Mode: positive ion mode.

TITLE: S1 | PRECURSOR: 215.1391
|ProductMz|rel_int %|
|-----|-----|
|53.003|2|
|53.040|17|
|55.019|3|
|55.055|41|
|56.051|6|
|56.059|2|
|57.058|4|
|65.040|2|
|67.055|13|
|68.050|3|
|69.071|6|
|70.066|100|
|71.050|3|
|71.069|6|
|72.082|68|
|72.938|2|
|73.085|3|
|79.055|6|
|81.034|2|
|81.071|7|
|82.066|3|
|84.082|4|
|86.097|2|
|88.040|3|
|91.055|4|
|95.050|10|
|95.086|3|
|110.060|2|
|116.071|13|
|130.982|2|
[M+H]+ of C10H18N2O3; a weak lead is Valylproline, CC(C)C(N)C(=O)N1CCCC1C(=O)O or something close to it. Estimated probability 0.56. tR 1.0 min.
Chance of each structure for C10H18N2O3 [M+H]+: Valylproline, CC(C)C(N)C(=O)N1CCCC1C(=O)O 0.56; something else 0.44

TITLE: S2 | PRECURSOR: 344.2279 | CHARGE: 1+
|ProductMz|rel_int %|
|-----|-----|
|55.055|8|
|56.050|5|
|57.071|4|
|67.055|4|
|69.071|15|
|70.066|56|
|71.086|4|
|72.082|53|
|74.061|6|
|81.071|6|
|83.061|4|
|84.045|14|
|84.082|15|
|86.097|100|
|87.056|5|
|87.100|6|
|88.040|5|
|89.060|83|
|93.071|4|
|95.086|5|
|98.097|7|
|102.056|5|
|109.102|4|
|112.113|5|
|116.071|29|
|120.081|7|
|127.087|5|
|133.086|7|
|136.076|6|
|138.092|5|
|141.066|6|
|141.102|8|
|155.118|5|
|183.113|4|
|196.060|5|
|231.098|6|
Ion formula probably C14H34NO8+. Estimated probability 0.57. tR 1.0 min.

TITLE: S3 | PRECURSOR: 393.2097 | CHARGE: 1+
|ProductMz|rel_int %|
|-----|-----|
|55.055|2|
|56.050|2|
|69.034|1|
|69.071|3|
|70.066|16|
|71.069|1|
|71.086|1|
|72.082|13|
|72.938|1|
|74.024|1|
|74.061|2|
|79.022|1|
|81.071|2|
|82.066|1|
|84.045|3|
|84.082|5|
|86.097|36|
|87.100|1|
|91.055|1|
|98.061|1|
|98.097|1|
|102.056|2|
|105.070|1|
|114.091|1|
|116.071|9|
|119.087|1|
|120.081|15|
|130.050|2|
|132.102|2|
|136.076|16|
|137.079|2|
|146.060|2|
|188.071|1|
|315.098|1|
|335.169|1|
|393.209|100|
By mass alone: 120.081 C8H10N+, 116.071 C5H10NO2+, 86.097 C5H12N+, 84.082 C5H10N+, 84.045 C4H6NO+, 72.082 C4H10N+, 70.066 C4H8N+, 69.071 C5H9+. Often a marker: 120.081 (phenylalanine immonium), 86.097 (leucine or isoleucine immonium), 70.066 (proline immonium); isomers are possible. tR 1.0 min.

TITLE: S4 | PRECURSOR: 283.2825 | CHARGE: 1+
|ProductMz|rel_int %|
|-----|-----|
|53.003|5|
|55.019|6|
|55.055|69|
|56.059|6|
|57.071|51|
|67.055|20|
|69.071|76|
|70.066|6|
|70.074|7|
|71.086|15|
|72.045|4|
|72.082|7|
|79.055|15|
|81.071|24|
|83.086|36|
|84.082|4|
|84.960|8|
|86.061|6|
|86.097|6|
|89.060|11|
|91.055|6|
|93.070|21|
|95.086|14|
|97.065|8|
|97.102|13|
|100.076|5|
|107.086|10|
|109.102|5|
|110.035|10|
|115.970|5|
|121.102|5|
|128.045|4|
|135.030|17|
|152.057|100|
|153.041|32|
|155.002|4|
By mass alone: 83.086 C6H11+, 81.071 C6H9+, 79.055 C6H7+, 72.082 C4H10N+, 71.086 C5H11+, 70.066 C4H8N+, 69.071 C5H9+. tR 1.0 min.

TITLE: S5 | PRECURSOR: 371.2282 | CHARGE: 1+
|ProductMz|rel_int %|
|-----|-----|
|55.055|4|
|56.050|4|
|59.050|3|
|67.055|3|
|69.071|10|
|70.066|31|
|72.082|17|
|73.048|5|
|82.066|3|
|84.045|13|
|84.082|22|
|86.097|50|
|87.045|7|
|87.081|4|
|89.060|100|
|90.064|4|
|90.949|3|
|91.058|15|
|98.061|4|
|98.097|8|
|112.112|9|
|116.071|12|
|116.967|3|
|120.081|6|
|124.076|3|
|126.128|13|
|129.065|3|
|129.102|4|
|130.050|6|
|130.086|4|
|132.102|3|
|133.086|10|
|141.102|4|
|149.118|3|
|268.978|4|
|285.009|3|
Ion formula probably C17H31N4O5+. This spectrum alone may not be enough to confirm it. Estimated probability 0.62. tR 1.0 min.

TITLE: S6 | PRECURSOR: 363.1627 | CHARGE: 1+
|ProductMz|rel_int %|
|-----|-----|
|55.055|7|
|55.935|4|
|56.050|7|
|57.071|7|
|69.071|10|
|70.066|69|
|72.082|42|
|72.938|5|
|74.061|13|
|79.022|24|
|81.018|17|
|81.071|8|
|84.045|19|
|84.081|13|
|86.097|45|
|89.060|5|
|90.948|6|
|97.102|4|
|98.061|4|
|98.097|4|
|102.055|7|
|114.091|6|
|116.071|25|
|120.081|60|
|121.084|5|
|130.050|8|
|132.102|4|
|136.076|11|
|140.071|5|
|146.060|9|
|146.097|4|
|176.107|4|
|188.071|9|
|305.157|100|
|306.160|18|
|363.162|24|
By mass alone: 116.071 C5H10NO2+, 86.097 C5H12N+, 84.081 C5H10N+, 84.045 C4H6NO+, 74.061 C3H8NO+, 72.082 C4H10N+, 70.066 C4H8N+, 69.071 C5H9+. Often a marker: 86.097 (leucine or isoleucine immonium), 84.045 (glutamate or glutamine fragment), 70.066 (proline immonium); isomers are possible. tR 1.0 min.

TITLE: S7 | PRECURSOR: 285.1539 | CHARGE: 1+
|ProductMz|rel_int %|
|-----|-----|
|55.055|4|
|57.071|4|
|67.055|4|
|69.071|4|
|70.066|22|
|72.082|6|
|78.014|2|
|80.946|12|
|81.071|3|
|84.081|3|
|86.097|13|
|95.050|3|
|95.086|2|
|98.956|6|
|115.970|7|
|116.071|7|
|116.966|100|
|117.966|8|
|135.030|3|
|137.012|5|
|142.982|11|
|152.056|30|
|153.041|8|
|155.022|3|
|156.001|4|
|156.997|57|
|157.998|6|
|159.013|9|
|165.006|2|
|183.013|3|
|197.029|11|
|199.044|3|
By mass alone: 116.071 C5H10NO2+, 86.097 C5H12N+, 72.082 C4H10N+, 70.066 C4H8N+. Often a marker: 70.066 (proline immonium); isomers are possible. tR 1.0 min.

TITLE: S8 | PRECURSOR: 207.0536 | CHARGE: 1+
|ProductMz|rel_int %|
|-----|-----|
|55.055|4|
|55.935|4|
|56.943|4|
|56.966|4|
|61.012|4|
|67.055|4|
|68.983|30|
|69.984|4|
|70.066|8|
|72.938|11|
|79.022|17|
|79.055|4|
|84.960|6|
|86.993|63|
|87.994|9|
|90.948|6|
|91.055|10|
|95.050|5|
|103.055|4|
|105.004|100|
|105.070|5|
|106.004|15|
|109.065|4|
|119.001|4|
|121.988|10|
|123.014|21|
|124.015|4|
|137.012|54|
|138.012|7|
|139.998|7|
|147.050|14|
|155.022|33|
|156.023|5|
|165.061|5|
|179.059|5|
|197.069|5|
By mass alone: 95.050 C6H7O+, 91.055 C7H7+, 70.066 C4H8N+. tR 1.1 min.

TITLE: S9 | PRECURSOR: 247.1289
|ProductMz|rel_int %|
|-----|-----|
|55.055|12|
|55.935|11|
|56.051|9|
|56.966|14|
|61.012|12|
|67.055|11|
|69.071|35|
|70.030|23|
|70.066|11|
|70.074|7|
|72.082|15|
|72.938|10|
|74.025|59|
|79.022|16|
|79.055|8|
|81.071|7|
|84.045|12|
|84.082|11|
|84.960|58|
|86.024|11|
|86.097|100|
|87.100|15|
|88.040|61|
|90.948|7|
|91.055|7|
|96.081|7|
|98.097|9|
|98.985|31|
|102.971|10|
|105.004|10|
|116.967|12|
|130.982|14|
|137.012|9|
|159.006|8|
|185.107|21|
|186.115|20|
Ion formula probably C10H19N2O5+. This spectrum alone may not be enough to confirm it. Estimated probability 0.58. tR 1.1 min.

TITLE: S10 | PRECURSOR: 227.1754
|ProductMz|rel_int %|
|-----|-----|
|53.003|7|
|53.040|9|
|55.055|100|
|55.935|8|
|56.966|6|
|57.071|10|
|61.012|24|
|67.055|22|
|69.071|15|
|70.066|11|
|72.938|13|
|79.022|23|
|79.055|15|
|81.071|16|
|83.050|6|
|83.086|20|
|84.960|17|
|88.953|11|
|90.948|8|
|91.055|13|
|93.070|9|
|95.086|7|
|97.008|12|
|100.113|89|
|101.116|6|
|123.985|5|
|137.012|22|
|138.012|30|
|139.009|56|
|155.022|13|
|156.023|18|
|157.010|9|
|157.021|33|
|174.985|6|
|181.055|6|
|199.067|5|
Ion formula probably C12H23N2O2+. Estimated probability 0.84. tR 1.2 min.

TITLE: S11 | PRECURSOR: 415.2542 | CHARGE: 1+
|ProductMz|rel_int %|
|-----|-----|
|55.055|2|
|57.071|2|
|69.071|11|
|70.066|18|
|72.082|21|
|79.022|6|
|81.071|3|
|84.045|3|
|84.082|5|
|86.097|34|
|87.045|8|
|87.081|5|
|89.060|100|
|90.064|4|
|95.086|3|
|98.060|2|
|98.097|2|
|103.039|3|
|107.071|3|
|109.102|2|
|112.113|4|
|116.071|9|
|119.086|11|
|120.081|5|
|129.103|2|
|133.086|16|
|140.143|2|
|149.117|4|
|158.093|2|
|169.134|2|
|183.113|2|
Ion formula probably C19H35N4O6+. Estimated probability 0.74. tR 1.2 min.

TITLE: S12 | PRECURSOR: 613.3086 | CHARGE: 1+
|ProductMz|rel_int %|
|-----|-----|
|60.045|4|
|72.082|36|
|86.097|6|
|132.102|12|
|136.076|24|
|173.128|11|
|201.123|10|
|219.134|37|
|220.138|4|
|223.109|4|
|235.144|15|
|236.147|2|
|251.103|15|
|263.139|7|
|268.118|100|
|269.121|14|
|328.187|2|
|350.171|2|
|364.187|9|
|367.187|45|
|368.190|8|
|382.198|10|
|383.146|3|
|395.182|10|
By mass alone: 86.097 C5H12N+, 72.082 C4H10N+. tR 1.3 min.

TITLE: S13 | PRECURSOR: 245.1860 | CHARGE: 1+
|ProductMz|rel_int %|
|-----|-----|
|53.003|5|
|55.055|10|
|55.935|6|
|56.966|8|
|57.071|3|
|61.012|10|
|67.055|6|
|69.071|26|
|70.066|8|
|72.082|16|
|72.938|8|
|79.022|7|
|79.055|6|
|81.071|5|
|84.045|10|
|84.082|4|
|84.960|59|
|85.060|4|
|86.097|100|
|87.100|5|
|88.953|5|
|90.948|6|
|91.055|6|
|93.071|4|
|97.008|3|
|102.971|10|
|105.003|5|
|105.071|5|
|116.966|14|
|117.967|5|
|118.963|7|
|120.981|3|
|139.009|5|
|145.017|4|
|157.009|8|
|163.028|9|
Likely formula C12H24N2O3 ([M+H]+, ion C12H25N2O3+). Estimated probability 0.80. tR 1.3 min.

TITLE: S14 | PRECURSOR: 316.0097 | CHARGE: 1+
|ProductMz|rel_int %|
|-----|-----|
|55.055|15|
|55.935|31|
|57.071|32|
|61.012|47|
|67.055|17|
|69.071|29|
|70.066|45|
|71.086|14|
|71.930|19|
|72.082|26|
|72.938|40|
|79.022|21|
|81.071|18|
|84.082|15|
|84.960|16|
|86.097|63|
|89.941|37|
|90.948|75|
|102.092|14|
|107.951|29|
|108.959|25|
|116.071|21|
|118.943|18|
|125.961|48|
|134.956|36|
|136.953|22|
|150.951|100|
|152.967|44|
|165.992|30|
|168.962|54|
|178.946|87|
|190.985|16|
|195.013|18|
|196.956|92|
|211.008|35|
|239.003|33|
By mass alone: 102.092 C5H12NO+, 86.097 C5H12N+, 84.082 C5H10N+, 81.071 C6H9+, 72.082 C4H10N+, 71.086 C5H11+, 70.066 C4H8N+, 69.071 C5H9+. Often a marker: 86.097 (leucine or isoleucine immonium), 84.082 (lysine or pipecolate immonium), 70.066 (proline immonium); isomers are possible. tR 1.3 min.

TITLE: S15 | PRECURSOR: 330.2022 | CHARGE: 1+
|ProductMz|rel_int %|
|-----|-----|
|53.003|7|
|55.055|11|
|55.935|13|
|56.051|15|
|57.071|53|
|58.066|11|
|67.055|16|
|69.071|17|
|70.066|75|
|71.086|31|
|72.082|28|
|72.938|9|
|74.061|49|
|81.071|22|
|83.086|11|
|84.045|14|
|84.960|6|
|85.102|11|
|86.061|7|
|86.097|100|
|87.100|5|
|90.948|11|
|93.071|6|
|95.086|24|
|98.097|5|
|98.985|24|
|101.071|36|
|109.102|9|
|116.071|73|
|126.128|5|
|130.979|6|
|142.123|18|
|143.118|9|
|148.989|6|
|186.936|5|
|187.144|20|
Ion formula probably C15H28N3O5+. This spectrum alone may not be enough to confirm it. Estimated probability 0.66. tR 1.4 min.

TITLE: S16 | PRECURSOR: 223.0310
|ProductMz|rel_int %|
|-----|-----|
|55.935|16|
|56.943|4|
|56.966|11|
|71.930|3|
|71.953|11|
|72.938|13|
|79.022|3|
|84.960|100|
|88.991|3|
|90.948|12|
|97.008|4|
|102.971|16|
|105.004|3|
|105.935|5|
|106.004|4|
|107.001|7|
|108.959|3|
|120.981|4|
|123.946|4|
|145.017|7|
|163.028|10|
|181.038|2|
Reads as inorganic or metal-containing ion. Estimated probability 0.80. tR 1.4 min.

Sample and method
Organism: Desmonostoc muscorum
MS platform: Q Exactive Focus
Preparation in this study: SPE fractionation with n-hexane, ethyl acetate and methanol; analysed on a Q Exactive Focus.
Material: cyanobacterial biomass extract
Strain: LEGE 12446
Method: Q Exactive Focus
Title: Desmonostoc muscorum LEGE 12446
